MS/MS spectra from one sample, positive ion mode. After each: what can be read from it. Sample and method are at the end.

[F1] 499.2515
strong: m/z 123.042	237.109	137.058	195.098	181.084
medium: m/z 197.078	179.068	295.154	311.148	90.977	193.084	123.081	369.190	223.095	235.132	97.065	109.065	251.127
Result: Tentative composition C23H40NaO10+. Retention time: 9.5 min.
Peak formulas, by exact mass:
m/z 97.065 C6H9O+
m/z 109.065 C7H9O+
m/z 123.042 C5H8NaO2+
m/z 137.058 C6H10NaO2+
m/z 179.068 C8H12NaO3+
m/z 181.084 C8H14NaO3+
m/z 193.084 C9H14NaO3+
m/z 195.098 C9H16NaO3+
m/z 197.078 C8H14NaO4+
m/z 223.095 C10H16NaO4+
m/z 235.132 C12H20NaO3+
m/z 237.109 C11H18NaO4+
m/z 295.154 C16H23O5+
m/z 369.190 C19H29O7+

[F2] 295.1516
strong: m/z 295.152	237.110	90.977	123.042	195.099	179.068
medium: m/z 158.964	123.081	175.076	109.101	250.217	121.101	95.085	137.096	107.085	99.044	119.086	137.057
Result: Tentative composition C14H24NaO5+. Retention time: 9.5 min.
Peak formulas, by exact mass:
m/z 95.085 C7H11+
m/z 99.044 C5H7O2+
m/z 107.085 C8H11+
m/z 109.101 C8H13+
m/z 119.086 C9H11+
m/z 121.101 C9H13+
m/z 123.042 C5H8NaO2+
m/z 137.057 C6H10NaO2+
m/z 137.096 C9H13O+
m/z 175.076 C11H11O2+
m/z 179.068 C8H12NaO3+
m/z 195.099 C9H16NaO3+
m/z 237.110 C11H18NaO4+
m/z 295.152 C14H24NaO5+ precursor

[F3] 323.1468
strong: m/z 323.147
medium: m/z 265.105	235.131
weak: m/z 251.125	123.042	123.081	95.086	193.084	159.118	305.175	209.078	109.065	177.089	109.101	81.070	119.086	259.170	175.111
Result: Tentative composition C15H24NaO6+. Retention time: 9.3 min.
Peak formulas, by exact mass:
m/z 81.070 C6H9+
m/z 95.086 C7H11+
m/z 109.065 C7H9O+
m/z 109.101 C8H13+
m/z 119.086 C9H11+
m/z 123.042 C5H8NaO2+
m/z 159.118 C12H15+
m/z 175.111 C12H15O+
m/z 177.089 C9H14NaO2+
m/z 193.084 C9H14NaO3+
m/z 209.078 C9H14NaO4+
m/z 235.131 C12H20NaO3+
m/z 251.125 C12H20NaO4+
m/z 265.105 C12H18NaO5+
m/z 323.147 C15H24NaO6+ precursor

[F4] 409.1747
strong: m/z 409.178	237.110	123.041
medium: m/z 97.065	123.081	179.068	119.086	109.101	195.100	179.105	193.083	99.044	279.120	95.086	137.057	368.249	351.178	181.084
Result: By mass alone: 119.086 C9H11+, 109.101 C8H13+, 99.044 C5H7O2+, 97.065 C6H9O+, 95.086 C7H11+. Retention time: 9.6 min.

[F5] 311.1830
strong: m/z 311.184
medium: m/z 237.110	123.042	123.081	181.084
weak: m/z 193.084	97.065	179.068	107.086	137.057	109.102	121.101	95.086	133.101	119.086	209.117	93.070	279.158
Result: Losses from the precursor: CH4O to 279.158. By mass alone: 133.101 C10H13+, 121.101 C9H13+, 119.086 C9H11+, 109.102 C8H13+, 107.086 C8H11+, 97.065 C6H9O+, 95.086 C7H11+, 93.070 C7H9+. Retention time: 9.4 min.

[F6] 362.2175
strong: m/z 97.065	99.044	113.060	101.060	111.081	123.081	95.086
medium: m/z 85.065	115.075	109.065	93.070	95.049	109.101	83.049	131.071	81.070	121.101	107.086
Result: Ion C17H32NO7+, likely [M+NH4]+ of C17H28O7; structure open. Retention time: 9.3 min.
Peak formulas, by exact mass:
m/z 81.070 C6H9+
m/z 83.049 C5H7O+
m/z 85.065 C5H9O+
m/z 93.070 C7H9+
m/z 95.049 C6H7O+
m/z 95.086 C7H11+
m/z 97.065 C6H9O+
m/z 99.044 C5H7O2+
m/z 101.060 C5H9O2+
m/z 107.086 C8H11+
m/z 109.065 C7H9O+
m/z 109.101 C8H13+
m/z 111.081 C7H11O+
m/z 113.060 C6H9O2+
m/z 115.075 C6H11O2+
m/z 121.101 C9H13+
m/z 131.071 C6H11O3+

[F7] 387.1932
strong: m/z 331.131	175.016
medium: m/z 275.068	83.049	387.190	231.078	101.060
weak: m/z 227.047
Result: Losses from the precursor: C4H8 to 331.131. Candidate ion formulas, none certain: C19H32O6P+, score 0.59; C24H28NaO3+, score 0.10. If C19H32O6P+: main product ions: 331.131 C15H24O6P+, 275.068 C11H16O6P+, 231.078 C10H16O4P+, 227.047 C10H12O4P+, 175.016 C6H8O4P+, 101.060 C5H9O2+, 83.049 C5H7O+. Retention time: 9.6 min.

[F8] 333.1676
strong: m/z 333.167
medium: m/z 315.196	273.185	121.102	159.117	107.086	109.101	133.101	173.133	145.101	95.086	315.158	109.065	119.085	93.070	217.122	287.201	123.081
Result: Ion C17H26NaO5+, likely [M+Na]+ of C17H26O5; structure open. This ion alone may not settle the call. Retention time: 9.3 min.
Peak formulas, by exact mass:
m/z 93.070 C7H9+
m/z 95.086 C7H11+
m/z 107.086 C8H11+
m/z 109.065 C7H9O+
m/z 109.101 C8H13+
m/z 119.085 C9H11+
m/z 121.102 C9H13+
m/z 133.101 C10H13+
m/z 145.101 C11H13+
m/z 159.117 C12H15+
m/z 173.133 C13H17+
m/z 217.122 C14H17O2+
m/z 333.167 C17H26NaO5+ precursor

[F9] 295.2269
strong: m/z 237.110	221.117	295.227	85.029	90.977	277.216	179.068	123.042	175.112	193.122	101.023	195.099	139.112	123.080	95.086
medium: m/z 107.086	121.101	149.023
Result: Ion formula C18H31O3+; adduct and structure open. This scan alone may not settle the call. Retention time: 9.6 min.
Peak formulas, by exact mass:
m/z 85.029 C4H5O2+
m/z 95.086 C7H11+
m/z 101.023 C4H5O3+
m/z 107.086 C8H11+
m/z 121.101 C9H13+
m/z 139.112 C9H15O+
m/z 193.122 C12H17O2+
m/z 277.216 C18H29O2+
m/z 295.227 C18H31O3+ precursor

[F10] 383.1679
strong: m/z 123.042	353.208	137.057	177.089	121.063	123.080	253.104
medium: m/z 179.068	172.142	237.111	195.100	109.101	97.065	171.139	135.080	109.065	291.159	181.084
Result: Tentative composition C17H28NaO8+. Retention time: 9.2 min.
Peak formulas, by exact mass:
m/z 97.065 C6H9O+
m/z 109.065 C7H9O+
m/z 109.101 C8H13+
m/z 121.063 C6H10NaO+
m/z 123.042 C5H8NaO2+
m/z 135.080 C9H11O+
m/z 137.057 C6H10NaO2+
m/z 171.139 C10H19O2+
m/z 177.089 C9H14NaO2+
m/z 179.068 C8H12NaO3+
m/z 181.084 C8H14NaO3+
m/z 195.100 C9H16NaO3+
m/z 253.104 C11H18NaO5+
m/z 291.159 C17H23O4+

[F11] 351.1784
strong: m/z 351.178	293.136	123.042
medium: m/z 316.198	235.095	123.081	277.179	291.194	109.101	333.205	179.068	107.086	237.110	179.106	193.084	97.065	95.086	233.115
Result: Ion C17H28NaO6+, likely [M+Na]+ of C17H28O6; structure open. This scan alone may not settle the call. Retention time: 9.5 min.
Peak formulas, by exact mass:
m/z 95.086 C7H11+
m/z 97.065 C6H9O+
m/z 107.086 C8H11+
m/z 109.101 C8H13+
m/z 123.042 C5H8NaO2+
m/z 179.068 C8H12NaO3+
m/z 179.106 C11H15O2+
m/z 193.084 C9H14NaO3+
m/z 233.115 C12H18NaO3+
m/z 235.095 C11H16NaO4+
m/z 237.110 C11H18NaO4+
m/z 293.136 C14H22NaO5+
m/z 351.178 C17H28NaO6+ precursor

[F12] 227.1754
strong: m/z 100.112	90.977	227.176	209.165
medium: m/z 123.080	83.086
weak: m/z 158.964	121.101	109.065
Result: Ion C12H23N2O2+, likely [M+H]+ of C12H22N2O2; structure open. Retention time: 9.5 min.
Chance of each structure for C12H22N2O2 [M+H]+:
0.48 1,8-diazacyclotetradecane-2,7-dione, O=C1CCCCC(=O)NCCCCCCN1
0.52 something else
Peak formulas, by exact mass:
m/z 83.086 C6H11+
m/z 100.112 C6H14N+
m/z 209.165 C12H21N2O+
m/z 227.176 C12H23N2O2+ precursor

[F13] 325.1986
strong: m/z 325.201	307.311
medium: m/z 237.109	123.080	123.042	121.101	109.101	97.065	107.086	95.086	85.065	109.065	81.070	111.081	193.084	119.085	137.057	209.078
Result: By mass alone: 121.101 C9H13+, 119.085 C9H11+, 111.081 C7H11O+, 109.101 C8H13+, 109.065 C7H9O+, 107.086 C8H11+, 97.065 C6H9O+, 95.086 C7H11+, 85.065 C5H9O+, 81.070 C6H9+. Retention time: 9.4 min.

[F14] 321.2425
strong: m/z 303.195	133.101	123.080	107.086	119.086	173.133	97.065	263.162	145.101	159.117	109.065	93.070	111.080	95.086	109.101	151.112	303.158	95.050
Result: Ion C20H33O3+, likely [M+H]+ of C20H32O3; structure open. Retention time: 9.4 min.
Peak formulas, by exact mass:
m/z 93.070 C7H9+
m/z 95.050 C6H7O+
m/z 95.086 C7H11+
m/z 97.065 C6H9O+
m/z 107.086 C8H11+
m/z 109.065 C7H9O+
m/z 109.101 C8H13+
m/z 111.080 C7H11O+
m/z 119.086 C9H11+
m/z 133.101 C10H13+
m/z 145.101 C11H13+
m/z 151.112 C10H15O+
m/z 159.117 C12H15+
m/z 173.133 C13H17+

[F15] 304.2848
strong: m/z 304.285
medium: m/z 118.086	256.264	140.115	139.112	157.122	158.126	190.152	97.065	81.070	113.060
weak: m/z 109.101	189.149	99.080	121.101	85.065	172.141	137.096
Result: Tentative composition C17H38NO3+. Retention time: 9.4 min.
Peak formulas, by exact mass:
m/z 81.070 C6H9+
m/z 85.065 C5H9O+
m/z 97.065 C6H9O+
m/z 99.080 C6H11O+
m/z 109.101 C8H13+
m/z 113.060 C6H9O2+
m/z 118.086 C5H12NO2+
m/z 121.101 C9H13+
m/z 137.096 C9H13O+
m/z 139.112 C9H15O+
m/z 157.122 C9H17O2+
m/z 189.149 C10H21O3+
m/z 256.264 C16H34NO+
m/z 304.285 C17H38NO3+ precursor

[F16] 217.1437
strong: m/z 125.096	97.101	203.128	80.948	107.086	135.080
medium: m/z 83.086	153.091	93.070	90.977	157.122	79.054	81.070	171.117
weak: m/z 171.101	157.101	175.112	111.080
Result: Tentatively Dimethyl azelate, COC(=O)CCCCCCCC(=O)OC (C11H20O4, [M+H]+). Likely class: Fatty Acyls. Retention time: 9.3 min.
Chance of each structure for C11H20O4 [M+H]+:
0.70 Dimethyl azelate, COC(=O)CCCCCCCC(=O)OC
0.04 10-Methoxy-10-oxodecanoic acid, COC(=O)CCCCCCCCC(=O)O
0.26 something else
Peak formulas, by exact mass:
m/z 79.054 C6H7+
m/z 81.070 C6H9+
m/z 83.086 C6H11+
m/z 93.070 C7H9+
m/z 97.101 C7H13+
m/z 107.086 C8H11+
m/z 125.096 C8H13O+
m/z 135.080 C9H11O+
m/z 153.091 C9H13O2+
m/z 157.122 C9H17O2+
m/z 171.101 C9H15O3+
m/z 203.128 C10H19O4+

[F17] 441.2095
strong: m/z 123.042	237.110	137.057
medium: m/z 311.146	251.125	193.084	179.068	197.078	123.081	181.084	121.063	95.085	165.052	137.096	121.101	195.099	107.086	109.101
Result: Ion C20H34NaO9+, likely [M+Na]+ of C20H34O9; structure open. Retention time: 9.2 min.
Peak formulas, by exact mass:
m/z 95.085 C7H11+
m/z 107.086 C8H11+
m/z 109.101 C8H13+
m/z 121.063 C6H10NaO+
m/z 121.101 C9H13+
m/z 123.042 C5H8NaO2+
m/z 137.057 C6H10NaO2+
m/z 137.096 C9H13O+
m/z 165.052 C7H10NaO3+
m/z 179.068 C8H12NaO3+
m/z 181.084 C8H14NaO3+
m/z 193.084 C9H14NaO3+
m/z 195.099 C9H16NaO3+
m/z 197.078 C8H14NaO4+
m/z 237.110 C11H18NaO4+
m/z 251.125 C12H20NaO4+
m/z 311.146 C14H24NaO6+

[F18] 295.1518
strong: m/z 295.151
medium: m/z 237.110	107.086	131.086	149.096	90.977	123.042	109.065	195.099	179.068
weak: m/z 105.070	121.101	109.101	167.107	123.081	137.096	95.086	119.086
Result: Ion C14H24NaO5+, likely [M+Na]+ of C14H24O5; structure open. This scan alone may not settle the call. Retention time: 9.2 min.
Peak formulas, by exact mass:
m/z 95.086 C7H11+
m/z 105.070 C8H9+
m/z 107.086 C8H11+
m/z 109.065 C7H9O+
m/z 109.101 C8H13+
m/z 119.086 C9H11+
m/z 121.101 C9H13+
m/z 123.042 C5H8NaO2+
m/z 131.086 C10H11+
m/z 137.096 C9H13O+
m/z 149.096 C10H13O+
m/z 167.107 C10H15O2+
m/z 179.068 C8H12NaO3+
m/z 195.099 C9H16NaO3+
m/z 237.110 C11H18NaO4+
m/z 295.151 C14H24NaO5+ precursor

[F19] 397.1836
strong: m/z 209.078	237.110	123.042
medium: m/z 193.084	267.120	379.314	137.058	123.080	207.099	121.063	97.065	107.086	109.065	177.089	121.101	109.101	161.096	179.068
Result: By mass alone: 161.096 C11H13O+, 121.101 C9H13+, 109.101 C8H13+, 109.065 C7H9O+, 107.086 C8H11+, 97.065 C6H9O+. Candidate ion formulas, none certain: C18H30NaO8+, score 0.25. Retention time: 9.2 min.

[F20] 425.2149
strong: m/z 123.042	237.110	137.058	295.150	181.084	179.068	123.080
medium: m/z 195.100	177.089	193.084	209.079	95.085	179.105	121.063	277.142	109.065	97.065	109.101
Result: Ion C20H34NaO8+, likely [M+Na]+ of C20H34O8; structure open. Retention time: 9.5 min.
Peak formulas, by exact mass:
m/z 95.085 C7H11+
m/z 97.065 C6H9O+
m/z 109.065 C7H9O+
m/z 109.101 C8H13+
m/z 121.063 C6H10NaO+
m/z 123.042 C5H8NaO2+
m/z 137.058 C6H10NaO2+
m/z 177.089 C9H14NaO2+
m/z 179.068 C8H12NaO3+
m/z 179.105 C9H16NaO2+
m/z 181.084 C8H14NaO3+
m/z 193.084 C9H14NaO3+
m/z 209.079 C9H14NaO4+
m/z 237.110 C11H18NaO4+

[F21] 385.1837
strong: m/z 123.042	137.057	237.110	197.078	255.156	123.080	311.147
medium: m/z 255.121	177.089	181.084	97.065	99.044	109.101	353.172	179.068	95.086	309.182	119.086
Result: Tentative composition C17H30NaO8+. Retention time: 9.5 min.
Peak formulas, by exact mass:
m/z 95.086 C7H11+
m/z 97.065 C6H9O+
m/z 99.044 C5H7O2+
m/z 109.101 C8H13+
m/z 119.086 C9H11+
m/z 123.042 C5H8NaO2+
m/z 137.057 C6H10NaO2+
m/z 177.089 C9H14NaO2+
m/z 179.068 C8H12NaO3+
m/z 181.084 C8H14NaO3+
m/z 197.078 C8H14NaO4+
m/z 237.110 C11H18NaO4+
m/z 255.121 C11H20NaO5+
m/z 255.156 C12H24NaO4+
m/z 311.147 C14H24NaO6+

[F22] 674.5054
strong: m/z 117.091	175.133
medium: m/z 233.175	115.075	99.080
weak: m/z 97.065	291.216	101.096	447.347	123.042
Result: Likely PPG (11), CC(O)COC(C)COC(C)COC(C)COC(C)COC(C)COC(C)COC(C)COC(C)COC(C)COC(C)CO (C33H68O12, [M+NH4]+). Retention time: 9.6 min.
Chance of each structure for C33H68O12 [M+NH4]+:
0.71 PPG (11), CC(O)COC(C)COC(C)COC(C)COC(C)COC(C)COC(C)COC(C)COC(C)COC(C)COC(C)CO
0.29 something else
Peak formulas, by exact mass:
m/z 99.080 C6H11O+
m/z 115.075 C6H11O2+
m/z 117.091 C6H13O2+
m/z 175.133 C9H19O3+
m/z 233.175 C12H25O4+

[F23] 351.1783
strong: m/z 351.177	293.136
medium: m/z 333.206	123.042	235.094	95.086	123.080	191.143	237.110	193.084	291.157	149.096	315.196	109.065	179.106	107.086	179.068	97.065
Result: Tentative composition C17H28NaO6+. Retention time: 9.2 min.
Chance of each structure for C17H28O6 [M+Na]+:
0.19 Cyclohexane-1,2-dicarboxylic mono carboxyisooctyl ester, CC(CCCOC(=O)C1CCCCC1C(=O)O)CCCC(=O)O
0.81 something else
Peak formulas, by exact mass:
m/z 95.086 C7H11+
m/z 97.065 C6H9O+
m/z 107.086 C8H11+
m/z 109.065 C7H9O+
m/z 123.042 C5H8NaO2+
m/z 149.096 C10H13O+
m/z 179.068 C8H12NaO3+
m/z 179.106 C11H15O2+
m/z 191.143 C13H19O+
m/z 193.084 C9H14NaO3+
m/z 235.094 C11H16NaO4+
m/z 237.110 C11H18NaO4+
m/z 291.157 C15H24NaO4+
m/z 293.136 C14H22NaO5+
m/z 351.177 C17H28NaO6+ precursor

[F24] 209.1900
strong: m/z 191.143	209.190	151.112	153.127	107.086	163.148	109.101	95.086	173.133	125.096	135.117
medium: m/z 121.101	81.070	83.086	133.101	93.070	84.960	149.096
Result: Ion C14H25O+, likely [M+H]+ of C14H24O; structure open. Retention time: 9.4 min.
Peak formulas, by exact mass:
m/z 81.070 C6H9+
m/z 83.086 C6H11+
m/z 93.070 C7H9+
m/z 95.086 C7H11+
m/z 107.086 C8H11+
m/z 109.101 C8H13+
m/z 121.101 C9H13+
m/z 125.096 C8H13O+
m/z 135.117 C10H15+
m/z 151.112 C10H15O+
m/z 153.127 C10H17O+
m/z 163.148 C12H19+
m/z 209.190 C14H25O+ precursor

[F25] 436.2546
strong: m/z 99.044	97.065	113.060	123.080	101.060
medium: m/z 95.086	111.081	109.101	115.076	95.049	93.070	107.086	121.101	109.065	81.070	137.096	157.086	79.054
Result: Ion C20H38NO9+, likely [M+NH4]+ of C20H34O9; structure open. Retention time: 9.3 min.
Peak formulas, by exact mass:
m/z 79.054 C6H7+
m/z 81.070 C6H9+
m/z 93.070 C7H9+
m/z 95.049 C6H7O+
m/z 95.086 C7H11+
m/z 97.065 C6H9O+
m/z 99.044 C5H7O2+
m/z 101.060 C5H9O2+
m/z 107.086 C8H11+
m/z 109.065 C7H9O+
m/z 109.101 C8H13+
m/z 111.081 C7H11O+
m/z 113.060 C6H9O2+
m/z 115.076 C6H11O2+
m/z 121.101 C9H13+
m/z 137.096 C9H13O+
m/z 157.086 C8H13O3+

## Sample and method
Source given for the study: environmental samples
Instrument: Q Exactive
Preparation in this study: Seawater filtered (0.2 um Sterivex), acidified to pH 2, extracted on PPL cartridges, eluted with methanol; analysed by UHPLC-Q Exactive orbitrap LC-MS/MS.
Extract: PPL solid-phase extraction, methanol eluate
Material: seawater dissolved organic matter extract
Time: initial
Setting: dark incubation experiment
Data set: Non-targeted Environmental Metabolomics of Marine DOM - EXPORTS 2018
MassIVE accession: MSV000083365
